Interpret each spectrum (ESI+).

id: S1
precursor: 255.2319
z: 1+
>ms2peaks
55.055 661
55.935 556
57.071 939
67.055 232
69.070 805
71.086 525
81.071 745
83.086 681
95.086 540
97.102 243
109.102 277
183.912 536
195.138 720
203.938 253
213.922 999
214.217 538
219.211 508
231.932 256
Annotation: Composition C16H31O2+; not identified further. (p = 0.99). Eluted at 202 s.
Peaks:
55.055: C4H7+
57.071: C4H9+
67.055: C5H7+
69.070: C5H9+
71.086: C5H11+
81.071: C6H9+
83.086: C6H11+
95.086: C7H11+
97.102: C7H13+
109.102: C8H13+
219.211: C16H27+ loss of 2 H2O

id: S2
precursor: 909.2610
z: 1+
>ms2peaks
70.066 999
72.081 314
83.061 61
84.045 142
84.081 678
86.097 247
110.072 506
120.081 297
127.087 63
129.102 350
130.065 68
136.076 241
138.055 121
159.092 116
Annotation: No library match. No confident formula. Small ions: 159.092 C10H11N2+, 130.065 C9H8N+, 129.102 C6H13N2O+, 127.087 C6H11N2O+, 120.081 C8H10N+, 110.072 C5H8N3+, 86.097 C5H12N+, 84.081 C5H10N+, 84.045 C4H6NO+, 83.061 C4H7N2+, 72.081 C4H10N+, 70.066 C4H8N+. Eluted at 274 s.

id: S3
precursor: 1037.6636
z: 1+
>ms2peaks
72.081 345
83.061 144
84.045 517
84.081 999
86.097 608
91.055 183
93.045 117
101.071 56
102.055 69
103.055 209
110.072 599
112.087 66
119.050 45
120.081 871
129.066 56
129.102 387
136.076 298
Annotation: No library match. No confident formula. Small ions: 136.076 C8H10NO+, 129.066 C5H9N2O2+, 120.081 C8H10N+, 112.087 C5H10N3+, 110.072 C5H8N3+, 103.055 C8H7+, 102.055 C4H8NO2+, 101.071 C4H9N2O+, 93.045 C5H5N2+, 91.055 C7H7+, 86.097 C5H12N+, 84.081 C5H10N+, 84.045 C4H6NO+, 83.061 C4H7N2+, 72.081 C4H10N+. Eluted at 286 s.

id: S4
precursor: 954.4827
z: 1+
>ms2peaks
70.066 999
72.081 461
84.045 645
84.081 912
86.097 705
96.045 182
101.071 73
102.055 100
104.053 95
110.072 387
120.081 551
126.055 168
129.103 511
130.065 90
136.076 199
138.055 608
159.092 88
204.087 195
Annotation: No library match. No confident formula. Small ions: 159.092 C10H11N2+, 130.065 C9H8N+, 129.103 C6H13N2O+, 120.081 C8H10N+, 110.072 C5H8N3+, 102.055 C4H8NO2+, 101.071 C4H9N2O+, 96.045 C5H6NO+, 86.097 C5H12N+, 84.081 C5H10N+, 84.045 C4H6NO+, 72.081 C4H10N+, 70.066 C4H8N+. Eluted at 314 s.

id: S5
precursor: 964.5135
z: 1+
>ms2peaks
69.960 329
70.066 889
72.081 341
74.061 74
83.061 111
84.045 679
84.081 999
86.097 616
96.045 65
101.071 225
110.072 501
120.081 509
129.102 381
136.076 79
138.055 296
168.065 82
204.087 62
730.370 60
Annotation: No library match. No confident formula. Small ions: 129.102 C6H13N2O+, 120.081 C8H10N+, 110.072 C5H8N3+, 101.071 C4H9N2O+, 96.045 C5H6NO+, 86.097 C5H12N+, 84.081 C5H10N+, 84.045 C4H6NO+, 83.061 C4H7N2+, 74.061 C3H8NO+, 72.081 C4H10N+, 70.066 C4H8N+. Eluted at 317 s.

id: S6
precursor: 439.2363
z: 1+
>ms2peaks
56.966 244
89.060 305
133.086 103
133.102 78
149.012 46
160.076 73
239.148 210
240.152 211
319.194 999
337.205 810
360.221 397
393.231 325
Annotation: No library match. No confident formula. Precursor loses CH2O2 to 393.231. Small ions: 133.102 C10H13+, 89.060 C4H9O2+. Eluted at 466 s.

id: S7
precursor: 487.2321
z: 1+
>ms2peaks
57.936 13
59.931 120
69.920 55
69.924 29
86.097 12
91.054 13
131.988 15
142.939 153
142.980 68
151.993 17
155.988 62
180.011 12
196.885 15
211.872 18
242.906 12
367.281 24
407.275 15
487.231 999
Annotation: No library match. No confident formula. Small ions: 91.054 C7H7+, 86.097 C5H12N+. Eluted at 484 s.

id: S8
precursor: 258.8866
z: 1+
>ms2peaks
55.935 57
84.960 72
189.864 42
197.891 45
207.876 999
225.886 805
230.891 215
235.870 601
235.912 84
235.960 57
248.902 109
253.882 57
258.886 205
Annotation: Likely iron adduct ion: Fe2C4H5NO5+. (p = 0.76). Eluted at 739 s.

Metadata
Instrument: Q Exactive
Study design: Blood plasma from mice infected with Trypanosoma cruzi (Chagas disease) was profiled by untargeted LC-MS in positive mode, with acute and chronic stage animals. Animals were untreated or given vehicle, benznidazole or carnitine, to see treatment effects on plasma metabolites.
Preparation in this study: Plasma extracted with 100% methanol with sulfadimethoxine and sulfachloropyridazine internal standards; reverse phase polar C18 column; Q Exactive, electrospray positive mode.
Sample metadata: run type: pooled QC; method: polar C18, positive mode, Q Exactive
Data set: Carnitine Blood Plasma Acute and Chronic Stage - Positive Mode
